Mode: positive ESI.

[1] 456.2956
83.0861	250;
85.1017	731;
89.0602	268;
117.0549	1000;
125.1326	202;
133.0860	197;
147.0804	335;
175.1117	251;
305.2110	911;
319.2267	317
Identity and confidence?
Ion C24H42NO7+, likely [M+NH4]+ of C24H38O7; structure open. (p = 0.82). Retention time: 10.5 min.
Peaks:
  319.2267 = C20H31O3+
  305.2110 = C19H29O3+
  175.1117 = C12H15O+
  147.0804 = C10H11O+
  125.1326 = C9H17+
  117.0549 = C5H9O3+
  85.1017 = C6H13+
  83.0861 = C6H11+

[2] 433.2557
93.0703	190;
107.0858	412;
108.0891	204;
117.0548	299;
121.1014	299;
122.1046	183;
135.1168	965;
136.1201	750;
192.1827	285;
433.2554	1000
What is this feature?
Ion C23H38NaO6+, likely [M+Na]+ of C23H38O6; structure open. Another ion of the same compound would help confirm this. (p = 0.79). Retention time: 10.6 min.
Peaks:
  433.2554 = C23H38NaO6+ precursor
  135.1168 = C10H15+
  121.1014 = C9H13+
  117.0548 = C5H9O3+
  107.0858 = C8H11+
  93.0703 = C7H9+

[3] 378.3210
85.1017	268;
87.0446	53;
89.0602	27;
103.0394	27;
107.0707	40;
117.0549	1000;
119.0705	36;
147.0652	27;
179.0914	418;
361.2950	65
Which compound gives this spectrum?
[M+NH4]+ of C20H40O5; a weak lead is methyl 2-[2-(2-tridecoxyethoxy)ethoxy]acetate, CCCCCCCCCCCCCOCCOCCOCC(=O)OC or something close to it. (p = 0.54). Retention time: 11.0 min.
Peaks:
  361.2950 = C20H41O5+
  179.0914 = C7H15O5+
  117.0549 = C5H9O3+
  107.0707 = C4H11O3+
  87.0446 = C4H7O2+
  85.1017 = C6H13+
Possible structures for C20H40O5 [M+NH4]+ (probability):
  methyl 2-[2-(2-tridecoxyethoxy)ethoxy]acetate, CCCCCCCCCCCCCOCCOCCOCC(=O)OC 54%
  other 46%

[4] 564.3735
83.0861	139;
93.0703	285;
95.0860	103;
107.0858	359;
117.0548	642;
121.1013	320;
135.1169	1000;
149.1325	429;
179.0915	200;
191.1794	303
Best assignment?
Ion C28H54NO10+, likely [M+NH4]+ of C28H50O10; structure open. (p = 0.86). Retention time: 10.8 min.
Peaks:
  191.1794 = C14H23+
  179.0915 = C7H15O5+
  149.1325 = C11H17+
  135.1169 = C10H15+
  121.1013 = C9H13+
  117.0548 = C5H9O3+
  107.0858 = C8H11+
  95.0860 = C7H11+
  93.0703 = C7H9+
  83.0861 = C6H11+

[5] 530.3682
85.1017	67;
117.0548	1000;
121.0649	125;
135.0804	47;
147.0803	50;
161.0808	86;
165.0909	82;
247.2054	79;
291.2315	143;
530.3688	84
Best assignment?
[M+NH4]+ of C28H48O8; a weak lead is CCCCCCCCCc1ccc(OCCOCCOCCOCCOCCOCC(=O)OC)cc1 or something close to it. (p = 0.52). Retention time: 10.9 min.
Peaks:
  530.3688 = C28H52NO8+ precursor
  291.2315 = C19H31O2+
  247.2054 = C17H27O+
  165.0909 = C10H13O2+
  161.0808 = C7H13O4+
  147.0803 = C10H11O+
  135.0804 = C9H11O+
  121.0649 = C8H9O+
  117.0548 = C5H9O3+
  85.1017 = C6H13+
Possible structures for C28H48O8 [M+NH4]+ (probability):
  CCCCCCCCCc1ccc(OCCOCCOCCOCCOCCOCC(=O)OC)cc1 27%
  CCCCCCC(C)(C)c1ccc(OCCOCCOCCOCCOCCOCC(=O)OC)cc1 (in silico) 9%
  other 64%

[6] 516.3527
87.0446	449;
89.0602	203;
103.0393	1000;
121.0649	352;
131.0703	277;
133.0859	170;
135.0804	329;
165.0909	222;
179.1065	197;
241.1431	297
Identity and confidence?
[M+NH4]+ of C27H46O8; a weak lead is CCCCCCCCCc1ccc(OCCOCCOCCOCCOCCOCC(=O)O)cc1 or something close to it. (p = 0.52). Retention time: 10.6 min.
Peaks:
  241.1431 = C13H21O4+
  179.1065 = C11H15O2+
  165.0909 = C10H13O2+
  135.0804 = C9H11O+
  131.0703 = C6H11O3+
  121.0649 = C8H9O+
  103.0393 = C4H7O3+
  87.0446 = C4H7O2+
Possible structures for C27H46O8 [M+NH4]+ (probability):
  CCCCCCCCCc1ccc(OCCOCCOCCOCCOCCOCC(=O)O)cc1 42%
  CCC(C)CCC(CC)c1ccc(OCCOCCOCCOCCOCCOCC(=O)O)cc1 8%
  other 50%

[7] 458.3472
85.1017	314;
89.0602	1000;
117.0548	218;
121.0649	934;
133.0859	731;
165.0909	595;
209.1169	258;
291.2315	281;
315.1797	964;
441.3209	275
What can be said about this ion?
[M+NH4]+ of C25H44O6; a weak lead is CCCCCCCCCc1ccc(OCCOCCOCCOCCOCCO)cc1 or something close to it. Class: Benzene and substituted derivatives. (p = 0.51). Retention time: 10.6 min.
Peaks:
  441.3209 = C25H45O6+
  315.1797 = C16H27O6+
  209.1169 = C12H17O3+
  165.0909 = C10H13O2+
  121.0649 = C8H9O+
  117.0548 = C5H9O3+
  85.1017 = C6H13+
Possible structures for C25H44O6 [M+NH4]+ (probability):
  CCCCCCC(C)(C)c1ccc(OCCOCCOCCOCCOCCO)cc1 28%
  CCCCCCCCCc1ccc(OCCOCCOCCOCCOCCO)cc1 14%
  other 58%

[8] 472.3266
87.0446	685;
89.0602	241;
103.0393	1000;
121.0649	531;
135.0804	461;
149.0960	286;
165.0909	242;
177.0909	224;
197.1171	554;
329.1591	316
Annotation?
[M+NH4]+ of C25H42O7; a weak lead is CCCCCCCCCc1ccc(OCCOCCOCCOCCOCC(=O)O)cc1 or something close to it. (p = 0.52). Retention time: 10.6 min.
Peaks:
  329.1591 = C16H25O7+
  197.1171 = C11H17O3+
  177.0909 = C11H13O2+
  165.0909 = C10H13O2+
  149.0960 = C10H13O+
  135.0804 = C9H11O+
  121.0649 = C8H9O+
  103.0393 = C4H7O3+
  87.0446 = C4H7O2+
Possible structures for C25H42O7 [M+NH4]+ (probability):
  CCCCCCCCCc1ccc(OCCOCCOCCOCCOCC(=O)O)cc1 21%
  CCC(C)CCC(CC)c1ccc(OCCOCCOCCOCCOCC(=O)O)cc1 9%
  CCCCCCC(C)(C)c1ccc(OCCOCCOCCOCCOCC(=O)O)cc1 (in silico) 5%
  other 65%

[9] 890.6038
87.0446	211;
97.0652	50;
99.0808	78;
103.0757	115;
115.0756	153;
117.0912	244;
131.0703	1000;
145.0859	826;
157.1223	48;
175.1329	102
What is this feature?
Tentative composition C43H88NO17+. (p = 0.58). Retention time: 10.6 min.
Peaks:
  175.1329 = C9H19O3+
  157.1223 = C9H17O2+
  145.0859 = C7H13O3+
  131.0703 = C6H11O3+
  117.0912 = C6H13O2+
  115.0756 = C6H11O2+
  103.0757 = C5H11O2+
  99.0808 = C6H11O+
  97.0652 = C6H9O+
  87.0446 = C4H7O2+

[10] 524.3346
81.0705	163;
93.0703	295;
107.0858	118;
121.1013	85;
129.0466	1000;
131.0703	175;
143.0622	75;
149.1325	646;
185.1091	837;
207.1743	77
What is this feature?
Candidate ion formulas, none certain: C25H51NO8P+ 0.68. If right, neutral C25H50NO8P, [M+H]+. Assuming C25H51NO8P+: fragments: 207.1743 C14H23O+, 149.1325 C11H17+, 131.0703 C6H11O3+, 121.1013 C9H13+, 107.0858 C8H11+, 93.0703 C7H9+, 81.0705 C6H9+. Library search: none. Retention time: 11.0 min.

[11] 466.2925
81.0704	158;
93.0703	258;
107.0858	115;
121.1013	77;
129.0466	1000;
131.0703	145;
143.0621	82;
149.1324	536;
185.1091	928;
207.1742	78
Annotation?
Tentative composition C24H45KNO5+. Another ion of the same compound would help confirm this. Some main peaks are unassigned, so the spectrum may be mixed. Retention time: 10.9 min.

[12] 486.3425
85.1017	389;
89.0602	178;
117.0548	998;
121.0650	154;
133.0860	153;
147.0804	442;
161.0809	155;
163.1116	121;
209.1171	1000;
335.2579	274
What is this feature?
[M+NH4]+ of C26H44O7; a weak lead is CCCCCCCCCc1ccc(OCCOCCOCCOCCOCC(=O)OC)cc1 or something close to it. (p = 0.51). Retention time: 10.6 min.
Peaks:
  335.2579 = C21H35O3+
  209.1171 = C12H17O3+
  163.1116 = C11H15O+
  161.0809 = C7H13O4+
  147.0804 = C10H11O+
  121.0650 = C8H9O+
  117.0548 = C5H9O3+
  85.1017 = C6H13+

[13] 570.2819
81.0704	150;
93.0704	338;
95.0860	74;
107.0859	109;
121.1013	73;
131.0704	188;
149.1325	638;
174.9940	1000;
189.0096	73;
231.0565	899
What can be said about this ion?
Candidate ion formulas, none certain: C28H45NO9P+ 0.66. If right, neutral C28H44NO9P, [M+H]+. Assuming C28H45NO9P+: assigned ions: 149.1325 C11H17+, 131.0704 C6H11O3+, 121.1013 C9H13+, 107.0859 C8H11+, 95.0860 C7H11+, 93.0704 C7H9+, 81.0704 C6H9+. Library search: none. Retention time: 11.0 min.

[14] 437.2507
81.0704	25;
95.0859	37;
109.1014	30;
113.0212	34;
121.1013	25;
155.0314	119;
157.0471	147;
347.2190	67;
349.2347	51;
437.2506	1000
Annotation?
Tentative composition C22H38NaO7+. (p = 0.72). Retention time: 10.6 min.
Peaks:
  437.2506 = C22H38NaO7+ precursor
  349.2347 = C19H34NaO4+
  347.2190 = C19H32NaO4+
  157.0471 = C5H10NaO4+
  155.0314 = C5H8NaO4+
  121.1013 = C9H13+
  113.0212 = C3H6NaO3+
  109.1014 = C8H13+
  95.0859 = C7H11+
  81.0704 = C6H9+

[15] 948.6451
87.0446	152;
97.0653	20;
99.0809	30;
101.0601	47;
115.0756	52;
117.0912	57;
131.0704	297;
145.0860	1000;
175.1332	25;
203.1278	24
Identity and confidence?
By mass alone: 145.0860 C7H13O3+, 131.0704 C6H11O3+, 117.0912 C6H13O2+, 115.0756 C6H11O2+. No confident formula. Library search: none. Retention time: 10.9 min.

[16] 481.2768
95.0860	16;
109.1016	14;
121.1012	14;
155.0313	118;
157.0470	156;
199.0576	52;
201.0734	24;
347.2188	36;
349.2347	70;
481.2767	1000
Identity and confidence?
Ion C24H42NaO8+, likely [M+Na]+ of C24H42O8; structure open. (p = 0.82). Retention time: 10.7 min.
Peaks:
  481.2767 = C24H42NaO8+ precursor
  349.2347 = C19H34NaO4+
  347.2188 = C19H32NaO4+
  201.0734 = C7H14NaO5+
  199.0576 = C7H12NaO5+
  157.0470 = C5H10NaO4+
  155.0313 = C5H8NaO4+
  121.1012 = C9H13+
  109.1016 = C8H13+
  95.0860 = C7H11+

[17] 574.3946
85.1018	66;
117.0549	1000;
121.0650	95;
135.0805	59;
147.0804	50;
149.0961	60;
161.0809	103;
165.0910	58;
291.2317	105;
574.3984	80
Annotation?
[M+NH4]+ of C30H52O9; a weak lead is CCCCCCCCCc1ccc(OCCOCCOCCOCCOCCOCCOCC(=O)OC)cc1 or something close to it. Class: Phenol ethers. (p = 0.53). Retention time: 11.0 min.
Peaks:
  574.3984 = C30H56NO9+ precursor
  291.2317 = C19H31O2+
  165.0910 = C10H13O2+
  161.0809 = C7H13O4+
  149.0961 = C10H13O+
  147.0804 = C10H11O+
  135.0805 = C9H11O+
  121.0650 = C8H9O+
  117.0549 = C5H9O3+
  85.1018 = C6H13+
Possible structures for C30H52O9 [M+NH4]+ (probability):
  CCCCCCCCCc1ccc(OCCOCCOCCOCCOCCOCCOCC(=O)OC)cc1 41%
  CCCCCCCCCc1ccc(OCCOCCOCCOCCOCCOCCOCCC(=O)O)cc1 19%
  other 40%

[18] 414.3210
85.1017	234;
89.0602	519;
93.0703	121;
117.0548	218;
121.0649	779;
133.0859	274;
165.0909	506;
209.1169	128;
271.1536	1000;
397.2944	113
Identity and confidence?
Ion C23H44NO5+, likely [M+NH4]+ of C23H40O5; structure open. (p = 0.98). Retention time: 10.6 min.
Peaks:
  397.2944 = C23H41O5+
  271.1536 = C14H23O5+
  209.1169 = C12H17O3+
  165.0909 = C10H13O2+
  121.0649 = C8H9O+
  117.0548 = C5H9O3+
  93.0703 = C7H9+
  85.1017 = C6H13+
Possible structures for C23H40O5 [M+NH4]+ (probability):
  CCCCCCC(C)(C)c1ccc(OCCOCCOCCOCCO)cc1 30%
  other 70%

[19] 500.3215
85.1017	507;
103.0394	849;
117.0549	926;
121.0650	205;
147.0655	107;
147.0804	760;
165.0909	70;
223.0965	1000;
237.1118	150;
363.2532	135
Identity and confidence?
Ion C26H46NO8+, likely [M+NH4]+ of C26H42O8; structure open. (p = 0.86). Retention time: 10.6 min.
Peaks:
  363.2532 = C22H35O4+
  237.1118 = C13H17O4+
  223.0965 = C12H15O4+
  165.0909 = C10H13O2+
  147.0804 = C10H11O+
  147.0655 = C6H11O4+
  121.0650 = C8H9O+
  117.0549 = C5H9O3+
  103.0394 = C4H7O3+
  85.1017 = C6H13+

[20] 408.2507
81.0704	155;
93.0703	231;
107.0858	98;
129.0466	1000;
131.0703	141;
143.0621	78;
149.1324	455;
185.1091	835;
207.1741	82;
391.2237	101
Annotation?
Tentative composition C21H39KNO4+. Another ion of the same compound would help confirm this. Some main peaks are unassigned, so the spectrum may be mixed. Retention time: 10.7 min.

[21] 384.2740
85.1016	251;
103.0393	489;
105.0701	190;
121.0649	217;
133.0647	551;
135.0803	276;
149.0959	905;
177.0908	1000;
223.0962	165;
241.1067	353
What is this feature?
Ion C21H38NO5+, likely [M+NH4]+ of C21H34O5; structure open. (p = 0.89). Retention time: 10.6 min.
Peaks:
  241.1067 = C12H17O5+
  177.0908 = C11H13O2+
  149.0959 = C10H13O+
  135.0803 = C9H11O+
  133.0647 = C9H9O+
  121.0649 = C8H9O+
  105.0701 = C8H9+
  103.0393 = C4H7O3+
  85.1016 = C6H13+

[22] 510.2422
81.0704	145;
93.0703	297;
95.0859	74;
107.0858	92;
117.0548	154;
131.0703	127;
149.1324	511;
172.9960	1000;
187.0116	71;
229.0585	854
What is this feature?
By mass alone: 149.1324 C11H17+, 131.0703 C6H11O3+, 117.0548 C5H9O3+, 107.0858 C8H11+, 95.0859 C7H11+, 93.0703 C7H9+. No confident formula. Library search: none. Retention time: 10.9 min.

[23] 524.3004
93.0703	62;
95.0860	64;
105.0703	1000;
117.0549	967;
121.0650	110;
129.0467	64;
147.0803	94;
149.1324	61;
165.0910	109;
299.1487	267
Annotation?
Candidate ion formulas, none certain: C31H42NO6+ 0.85. Assuming C31H42NO6+: peaks explained: 299.1487 C15H23O6+, 165.0910 C10H13O2+, 149.1324 C11H17+, 147.0803 C10H11O+, 121.0650 C8H9O+, 117.0549 C5H9O3+, 105.0703 C8H9+, 95.0860 C7H11+, 93.0703 C7H9+. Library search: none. Retention time: 10.7 min.

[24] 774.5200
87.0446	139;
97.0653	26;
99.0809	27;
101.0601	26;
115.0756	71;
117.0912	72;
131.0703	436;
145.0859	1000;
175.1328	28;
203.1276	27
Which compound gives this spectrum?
Ion C37H76NO15+, likely [M+NH4]+ of C37H72O15; structure open. (p = 0.77). Retention time: 10.6 min.
Peaks:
  145.0859 = C7H13O3+
  131.0703 = C6H11O3+
  117.0912 = C6H13O2+
  115.0756 = C6H11O2+
  87.0446 = C4H7O2+

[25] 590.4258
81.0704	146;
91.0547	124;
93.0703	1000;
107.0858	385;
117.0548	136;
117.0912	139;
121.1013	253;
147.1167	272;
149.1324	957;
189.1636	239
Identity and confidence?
Tentative composition C31H60NO9+. This spectrum alone may not be enough to confirm it. (p = 0.83). Retention time: 11.0 min.
Peaks:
  189.1636 = C14H21+
  149.1324 = C11H17+
  147.1167 = C11H15+
  121.1013 = C9H13+
  117.0912 = C6H13O2+
  117.0548 = C5H9O3+
  107.0858 = C8H11+
  93.0703 = C7H9+
  91.0547 = C7H7+
  81.0704 = C6H9+
Possible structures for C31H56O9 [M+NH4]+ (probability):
  CCCCCCCCCc1ccc(OCCOCCOCCOCCOCCOCCOCCOCCO)cc1 19%
  CCCCCCC(C)(C)c1ccc(OCCOCCOCCOCCOCCOCCOCCOCCO)cc1 8%
  other 73%

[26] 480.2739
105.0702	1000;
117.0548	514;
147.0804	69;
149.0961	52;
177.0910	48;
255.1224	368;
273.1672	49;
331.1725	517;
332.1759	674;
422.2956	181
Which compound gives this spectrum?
Ion C29H38NO5+, likely [M+NH4]+ of C29H34O5; structure open. (p = 0.82). Retention time: 10.7 min.
Peaks:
  255.1224 = C13H19O5+
  177.0910 = C11H13O2+
  149.0961 = C10H13O+
  147.0804 = C10H11O+
  117.0548 = C5H9O3+
  105.0702 = C8H9+

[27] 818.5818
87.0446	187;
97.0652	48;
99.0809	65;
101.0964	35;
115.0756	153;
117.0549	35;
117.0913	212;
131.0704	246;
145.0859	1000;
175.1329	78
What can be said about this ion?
By mass alone: 145.0859 C7H13O3+, 131.0704 C6H11O3+, 117.0913 C6H13O2+, 115.0756 C6H11O2+, 99.0809 C6H11O+. No confident formula. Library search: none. Retention time: 10.6 min.

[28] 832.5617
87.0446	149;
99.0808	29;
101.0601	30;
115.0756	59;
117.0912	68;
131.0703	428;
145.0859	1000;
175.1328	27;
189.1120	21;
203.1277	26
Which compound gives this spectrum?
Tentative composition C40H82NO16+. (p = 0.55). Retention time: 10.7 min.
Peaks:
  145.0859 = C7H13O3+
  131.0703 = C6H11O3+
  117.0912 = C6H13O2+
  115.0756 = C6H11O2+
  87.0446 = C4H7O2+

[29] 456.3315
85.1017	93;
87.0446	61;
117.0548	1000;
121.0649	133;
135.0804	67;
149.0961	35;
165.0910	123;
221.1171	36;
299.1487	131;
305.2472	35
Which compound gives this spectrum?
Ion C25H46NO6+, likely [M+NH4]+ of C25H42O6; structure open. (p = 0.87). Retention time: 11.0 min.
Peaks:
  299.1487 = C15H23O6+
  165.0910 = C10H13O2+
  135.0804 = C9H11O+
  121.0649 = C8H9O+
  117.0548 = C5H9O3+
  87.0446 = C4H7O2+
  85.1017 = C6H13+

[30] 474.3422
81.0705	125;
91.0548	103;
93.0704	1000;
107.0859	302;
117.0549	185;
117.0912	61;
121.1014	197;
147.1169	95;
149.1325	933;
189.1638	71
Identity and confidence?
Tentative composition C25H48NO7+. (p = 0.65). Retention time: 10.9 min.
Peaks:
  189.1638 = C14H21+
  149.1325 = C11H17+
  147.1169 = C11H15+
  121.1014 = C9H13+
  117.0912 = C6H13O2+
  117.0549 = C5H9O3+
  107.0859 = C8H11+
  93.0704 = C7H9+
  91.0548 = C7H7+
  81.0705 = C6H9+

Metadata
Source given for the study: environmental samples
Acquired on: Q Exactive
Preparation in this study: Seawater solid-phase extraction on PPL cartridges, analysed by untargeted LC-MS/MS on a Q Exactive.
Study design: Coastal seawater samples from Algoa Bay, South Africa, collected in 2019, were extracted and profiled by untargeted LC-MS/MS to characterise dissolved organic matter. Runs include DOM samples, Green and Salty sample groups, blanks and pooled QCs.
Extract: PPL solid-phase extraction
Material: coastal sea water DOM
Study: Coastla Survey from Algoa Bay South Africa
